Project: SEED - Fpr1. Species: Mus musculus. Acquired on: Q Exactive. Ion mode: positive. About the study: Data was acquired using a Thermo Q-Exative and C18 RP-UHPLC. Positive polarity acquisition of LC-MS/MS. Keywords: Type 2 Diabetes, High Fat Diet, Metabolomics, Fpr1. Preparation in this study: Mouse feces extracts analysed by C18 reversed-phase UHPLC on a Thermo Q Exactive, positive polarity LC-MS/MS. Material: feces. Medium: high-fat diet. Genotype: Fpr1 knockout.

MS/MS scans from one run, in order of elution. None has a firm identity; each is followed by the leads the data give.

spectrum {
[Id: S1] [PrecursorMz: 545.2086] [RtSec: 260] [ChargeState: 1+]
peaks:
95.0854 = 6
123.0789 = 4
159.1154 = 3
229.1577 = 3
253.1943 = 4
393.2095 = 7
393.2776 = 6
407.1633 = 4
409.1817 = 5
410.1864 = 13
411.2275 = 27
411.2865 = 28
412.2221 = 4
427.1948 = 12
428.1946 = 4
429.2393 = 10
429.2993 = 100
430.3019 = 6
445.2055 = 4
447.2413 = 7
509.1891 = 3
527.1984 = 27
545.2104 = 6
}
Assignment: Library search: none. Formula: undetermined. Losses from the precursor: H2O to 527.1984. Low-mass fragments fit 95.0854 C7H11+.

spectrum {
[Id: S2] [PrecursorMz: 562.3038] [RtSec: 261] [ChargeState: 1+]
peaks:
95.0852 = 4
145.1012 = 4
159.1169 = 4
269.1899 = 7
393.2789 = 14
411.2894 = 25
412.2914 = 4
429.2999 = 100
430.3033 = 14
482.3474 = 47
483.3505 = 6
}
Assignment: Best ion formula, uncertain: C27H48NO9S+.

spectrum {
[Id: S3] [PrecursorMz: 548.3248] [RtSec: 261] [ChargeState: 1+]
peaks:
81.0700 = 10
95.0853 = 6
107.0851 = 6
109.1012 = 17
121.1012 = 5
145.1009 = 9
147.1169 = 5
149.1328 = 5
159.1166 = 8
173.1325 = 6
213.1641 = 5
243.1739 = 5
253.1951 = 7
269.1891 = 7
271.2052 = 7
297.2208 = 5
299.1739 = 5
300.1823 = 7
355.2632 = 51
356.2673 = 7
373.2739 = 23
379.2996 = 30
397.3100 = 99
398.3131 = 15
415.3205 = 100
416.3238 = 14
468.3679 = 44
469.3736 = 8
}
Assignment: Best ion formula, uncertain: C27H50NO8S+.

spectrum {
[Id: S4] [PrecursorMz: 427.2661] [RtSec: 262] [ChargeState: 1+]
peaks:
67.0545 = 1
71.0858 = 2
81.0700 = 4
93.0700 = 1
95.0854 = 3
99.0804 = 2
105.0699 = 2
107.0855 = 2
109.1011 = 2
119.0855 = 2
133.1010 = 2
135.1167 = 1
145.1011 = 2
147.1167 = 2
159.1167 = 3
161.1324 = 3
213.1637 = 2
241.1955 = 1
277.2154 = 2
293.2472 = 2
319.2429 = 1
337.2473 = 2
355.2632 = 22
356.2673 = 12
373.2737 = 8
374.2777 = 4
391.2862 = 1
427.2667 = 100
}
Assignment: Composition C21H40NaO7+; not identified further. This ion alone may not settle the call.

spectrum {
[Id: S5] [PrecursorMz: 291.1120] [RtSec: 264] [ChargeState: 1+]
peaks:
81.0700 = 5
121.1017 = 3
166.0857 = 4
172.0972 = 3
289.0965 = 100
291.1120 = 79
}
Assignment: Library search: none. Tentative formulas, best first: C10H19N4O4S+ (score 0.62, explains 72%); C18H15N2O2+ (score 0.18, explains 66%). Top candidate: [M+H]+ of C10H18N4O4S.

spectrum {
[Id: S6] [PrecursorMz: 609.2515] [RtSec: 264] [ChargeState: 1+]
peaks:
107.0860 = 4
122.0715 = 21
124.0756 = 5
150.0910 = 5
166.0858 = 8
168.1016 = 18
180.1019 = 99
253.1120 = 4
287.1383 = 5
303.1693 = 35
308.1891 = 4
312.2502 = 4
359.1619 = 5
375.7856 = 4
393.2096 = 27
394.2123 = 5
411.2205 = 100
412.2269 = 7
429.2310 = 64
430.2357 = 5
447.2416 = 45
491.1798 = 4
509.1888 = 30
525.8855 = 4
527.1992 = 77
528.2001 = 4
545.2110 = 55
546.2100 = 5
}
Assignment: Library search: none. Formula: undetermined. Low-mass fragments fit 150.0910 C9H12NO+, 124.0756 C7H10NO+, 122.0715 C6H8N3+.

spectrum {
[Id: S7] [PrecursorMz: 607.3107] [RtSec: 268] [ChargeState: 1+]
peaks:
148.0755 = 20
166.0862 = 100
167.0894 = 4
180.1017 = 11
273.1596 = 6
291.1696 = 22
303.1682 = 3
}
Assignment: Best ion formula, uncertain: C33H43N4O7+. Class: Tetrapyrroles and derivatives.
Peak assignments: m/z 148.0755 C9H10NO+; m/z 166.0862 C9H12NO2+; m/z 180.1017 C10H14NO2+; m/z 273.1596 C16H21N2O2+; m/z 291.1696 C16H23N2O3+

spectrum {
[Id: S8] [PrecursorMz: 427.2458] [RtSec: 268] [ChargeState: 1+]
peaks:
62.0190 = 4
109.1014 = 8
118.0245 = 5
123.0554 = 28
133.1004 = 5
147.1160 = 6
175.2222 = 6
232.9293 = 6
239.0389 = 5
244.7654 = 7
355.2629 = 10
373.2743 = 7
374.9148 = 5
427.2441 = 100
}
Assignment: Best ion formula, uncertain: C24H36NaO5+. This ion alone may not settle the call.

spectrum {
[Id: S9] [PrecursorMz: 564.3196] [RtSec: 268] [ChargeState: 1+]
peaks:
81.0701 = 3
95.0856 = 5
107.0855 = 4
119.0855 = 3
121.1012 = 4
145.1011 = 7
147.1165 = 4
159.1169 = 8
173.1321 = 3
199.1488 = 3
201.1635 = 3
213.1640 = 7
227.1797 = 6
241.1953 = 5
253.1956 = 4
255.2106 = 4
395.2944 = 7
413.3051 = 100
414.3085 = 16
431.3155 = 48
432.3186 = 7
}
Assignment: Ion C27H50NO9S+, likely [M+NH4]+ of C27H46O9S; structure open.

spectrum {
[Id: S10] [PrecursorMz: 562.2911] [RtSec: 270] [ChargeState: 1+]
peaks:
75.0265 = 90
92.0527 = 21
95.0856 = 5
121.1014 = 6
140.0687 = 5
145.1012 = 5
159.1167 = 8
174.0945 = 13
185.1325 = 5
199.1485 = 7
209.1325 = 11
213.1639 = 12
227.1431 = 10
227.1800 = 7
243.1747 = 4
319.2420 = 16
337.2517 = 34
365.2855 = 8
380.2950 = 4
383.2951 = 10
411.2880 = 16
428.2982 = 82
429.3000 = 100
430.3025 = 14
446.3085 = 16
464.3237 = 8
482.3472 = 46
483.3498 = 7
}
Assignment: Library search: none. Formula: undetermined. Low-mass fragments fit 159.1167 C12H15+, 145.1012 C11H13+, 121.1014 C9H13+, 95.0856 C7H11+.

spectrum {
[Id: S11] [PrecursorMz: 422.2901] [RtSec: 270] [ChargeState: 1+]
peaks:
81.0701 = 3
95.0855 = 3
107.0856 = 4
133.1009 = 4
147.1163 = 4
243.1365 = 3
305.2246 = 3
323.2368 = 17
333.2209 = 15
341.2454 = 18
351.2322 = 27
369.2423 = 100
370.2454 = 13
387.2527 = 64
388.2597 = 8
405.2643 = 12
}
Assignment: [M+NH4]+ of C24H36O5; a weak lead is 3a-7,12-diketo-cholanic-acid, CC(CCC(=O)O)C1CCC2C3C(=O)CC4CC(O)CCC4(C)C3CC(=O)C12C or something close to it. Class: Steroids and steroid derivatives.
Peak assignments: m/z 147.1163 C11H15+; m/z 323.2368 C23H31O+; m/z 333.2209 C24H29O+; m/z 351.2322 C24H31O2+; m/z 369.2423 C24H33O3+; m/z 387.2527 C24H35O4+; m/z 405.2643 C24H37O5+
Chance of each structure for C24H36O5 [M+NH4]+: 3a-7,12-diketo-cholanic-acid, CC(CCC(=O)O)C1CCC2C3C(=O)CC4CC(O)CCC4(C)C3CC(=O)C12C (0.45); none of these (0.55)

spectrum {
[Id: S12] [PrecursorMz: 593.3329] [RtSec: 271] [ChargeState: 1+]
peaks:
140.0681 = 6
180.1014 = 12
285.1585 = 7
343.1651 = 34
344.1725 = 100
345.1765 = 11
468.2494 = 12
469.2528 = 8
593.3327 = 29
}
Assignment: Ion C33H45N4O6+, likely [M+H]+ of C33H44N4O6; structure open. Class: Tetrapyrroles and derivatives.
Peak assignments: m/z 180.1014 C10H14NO2+; m/z 285.1585 C17H21N2O2+; m/z 343.1651 C19H23N2O4+; m/z 344.1725 C19H24N2O4+•; m/z 468.2494 C26H34N3O5+; m/z 593.3327 C33H45N4O6+ precursor
Chance of each structure for C33H44N4O6 [M+H]+: CCC1=C(C)C(Cc2[nH]c(C=C3N=C(CC4NC(=O)C(C)C4CC)C(C)=C3CCC(=O)O)c(CCC(=O)O)c2C)NC1=O (in silico) (0.16); none of these (0.84)

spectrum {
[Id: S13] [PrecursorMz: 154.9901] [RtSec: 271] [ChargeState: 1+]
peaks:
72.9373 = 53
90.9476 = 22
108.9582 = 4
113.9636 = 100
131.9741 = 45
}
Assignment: Likely inorganic or metal-containing ion.

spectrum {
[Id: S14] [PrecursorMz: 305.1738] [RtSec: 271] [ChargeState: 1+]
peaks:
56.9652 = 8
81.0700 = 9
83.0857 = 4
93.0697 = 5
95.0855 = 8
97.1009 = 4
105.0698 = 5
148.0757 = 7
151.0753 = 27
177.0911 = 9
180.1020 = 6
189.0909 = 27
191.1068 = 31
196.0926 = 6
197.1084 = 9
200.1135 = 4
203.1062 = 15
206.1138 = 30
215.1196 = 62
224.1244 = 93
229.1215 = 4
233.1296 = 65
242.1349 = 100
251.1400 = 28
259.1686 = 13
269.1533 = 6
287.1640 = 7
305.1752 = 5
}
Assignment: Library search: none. Formula: undetermined. Losses from the precursor: CH2O2 to 259.1686. Low-mass fragments fit 95.0855 C7H11+, 81.0700 C6H9+.

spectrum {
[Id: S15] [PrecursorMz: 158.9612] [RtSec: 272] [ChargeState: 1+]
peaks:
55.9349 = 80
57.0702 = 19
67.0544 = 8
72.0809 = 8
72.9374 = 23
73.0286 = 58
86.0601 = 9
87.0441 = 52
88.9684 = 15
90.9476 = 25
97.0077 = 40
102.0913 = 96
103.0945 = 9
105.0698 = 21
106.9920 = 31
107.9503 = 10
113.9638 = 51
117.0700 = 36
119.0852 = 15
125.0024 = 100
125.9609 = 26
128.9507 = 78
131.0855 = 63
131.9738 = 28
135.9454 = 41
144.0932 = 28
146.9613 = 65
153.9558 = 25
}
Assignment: Likely inorganic or metal-containing ion.

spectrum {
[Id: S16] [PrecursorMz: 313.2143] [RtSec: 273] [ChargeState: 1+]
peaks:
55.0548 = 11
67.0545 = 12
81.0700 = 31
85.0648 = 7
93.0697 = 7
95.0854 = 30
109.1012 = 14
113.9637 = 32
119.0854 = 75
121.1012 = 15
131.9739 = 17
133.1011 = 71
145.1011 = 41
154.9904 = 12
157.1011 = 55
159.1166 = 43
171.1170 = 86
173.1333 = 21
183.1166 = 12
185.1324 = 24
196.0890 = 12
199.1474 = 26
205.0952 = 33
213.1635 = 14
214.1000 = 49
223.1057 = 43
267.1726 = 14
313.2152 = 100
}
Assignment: Best ion formula, uncertain: C21H29O2+.
Peak assignments: m/z 55.0548 C4H7+; m/z 67.0545 C5H7+; m/z 81.0700 C6H9+; m/z 85.0648 C5H9O+; m/z 93.0697 C7H9+; m/z 95.0854 C7H11+; m/z 109.1012 C8H13+; m/z 119.0854 C9H11+; m/z 121.1012 C9H13+; m/z 133.1011 C10H13+; m/z 145.1011 C11H13+; m/z 157.1011 C12H13+; m/z 159.1166 C12H15+; m/z 171.1170 C13H15+; m/z 173.1333 C13H17+; m/z 183.1166 C14H15+; m/z 185.1324 C14H17+; m/z 196.0890 C14H12O+•; m/z 199.1474 C15H19+; m/z 213.1635 C16H21+; m/z 313.2152 C21H29O2+ precursor

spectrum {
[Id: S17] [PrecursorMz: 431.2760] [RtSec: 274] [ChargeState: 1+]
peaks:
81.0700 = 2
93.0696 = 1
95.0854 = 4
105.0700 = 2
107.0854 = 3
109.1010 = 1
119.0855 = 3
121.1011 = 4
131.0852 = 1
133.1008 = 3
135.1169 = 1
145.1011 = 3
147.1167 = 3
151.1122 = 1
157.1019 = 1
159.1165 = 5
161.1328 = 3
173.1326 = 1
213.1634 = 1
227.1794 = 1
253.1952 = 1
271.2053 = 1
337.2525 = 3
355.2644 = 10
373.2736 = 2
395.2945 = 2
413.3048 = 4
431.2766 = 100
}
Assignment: [M+Na]+ of C24H40O5; probably cholic acid, CC(CCC(=O)O)C1CCC2C3C(O)CC4CC(O)CCC4(C)C3CC(O)C12C or a near isomer. Class: Steroids and steroid derivatives.
Peak assignments: m/z 81.0700 C6H9+; m/z 93.0696 C7H9+; m/z 95.0854 C7H11+; m/z 105.0700 C8H9+; m/z 107.0854 C8H11+; m/z 109.1010 C8H13+; m/z 119.0855 C9H11+; m/z 121.1011 C9H13+; m/z 131.0852 C10H11+; m/z 133.1008 C10H13+; m/z 135.1169 C10H15+; m/z 145.1011 C11H13+; m/z 147.1167 C11H15+; m/z 151.1122 C10H15O+; m/z 157.1019 C12H13+; m/z 159.1165 C12H15+; m/z 161.1328 C12H17+; m/z 173.1326 C13H17+; m/z 213.1634 C16H21+; m/z 227.1794 C17H23+; m/z 271.2053 C19H27O+; m/z 337.2525 C24H33O+; m/z 355.2644 C24H35O2+; m/z 373.2736 C24H37O3+; m/z 431.2766 C24H40NaO5+ precursor
Chance of each structure for C24H40O5 [M+Na]+: 3alpha,11beta,12beta-Trihydroxy-5beta-cholan-24-oic Acid, CC(CCC(=O)O)C1CCC2C3CCC4CC(O)CCC4(C)C3C(O)C(O)C12C (0.07); CC(CCC(=O)O)C1CCC2C3C(O)CC4CC(O)CCC4(C)C3C(O)CC12C (0.05); Muricholic acid, CC(CCC(=O)O)C1CCC2C3C(O)C(O)C4CC(O)CCC4(C)C3CCC12C (0.05); cholic acid, CC(CCC(=O)O)C1CCC2C3C(O)CC4CC(O)CCC4(C)C3CC(O)C12C (0.05); avicholic acid, CC(CCC(=O)O)C1C(O)CC2C3C(O)CC4CC(O)CCC4(C)C3CCC21C (0.04); none of these (0.74)

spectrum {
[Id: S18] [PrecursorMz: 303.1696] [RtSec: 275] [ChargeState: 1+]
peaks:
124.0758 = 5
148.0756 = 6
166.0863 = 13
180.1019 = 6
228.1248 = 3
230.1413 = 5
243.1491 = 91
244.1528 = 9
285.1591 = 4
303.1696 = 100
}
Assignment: [M+H]+ of C17H22N2O3; a weak lead is CCC1=C(C)C(=O)NC1=Cc1[nH]c(C)c(CCC(=O)O)c1C or something close to it. Class: Tetrapyrroles and derivatives.
Peak assignments: m/z 124.0758 C7H10NO+; m/z 148.0756 C9H10NO+; m/z 166.0863 C9H12NO2+; m/z 180.1019 C10H14NO2+; m/z 243.1491 C15H19N2O+; m/z 285.1591 C17H21N2O2+; m/z 303.1696 C17H23N2O3+ precursor
Chance of each structure for C17H22N2O3 [M+H]+: CCC1=C(C)C(=O)NC1=Cc1[nH]c(C)c(CCC(=O)O)c1C (0.29); CCC1=C(CC)C(=Cc2[nH]cc(CCC(=O)O)c2C)NC1=O (0.05); CCC1=C(C)C(=O)NC1=Cc1cc(C)c(CCCC(=O)O)[nH]1 (0.04); none of these (0.62)

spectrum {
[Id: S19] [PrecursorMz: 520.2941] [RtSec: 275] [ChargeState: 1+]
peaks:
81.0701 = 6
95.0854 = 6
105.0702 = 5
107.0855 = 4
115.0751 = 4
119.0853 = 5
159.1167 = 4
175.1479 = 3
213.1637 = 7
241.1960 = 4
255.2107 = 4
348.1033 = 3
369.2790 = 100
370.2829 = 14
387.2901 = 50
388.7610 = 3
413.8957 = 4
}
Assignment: Best ion formula, uncertain: C25H46NO8S+. A better scan would help confirm this.
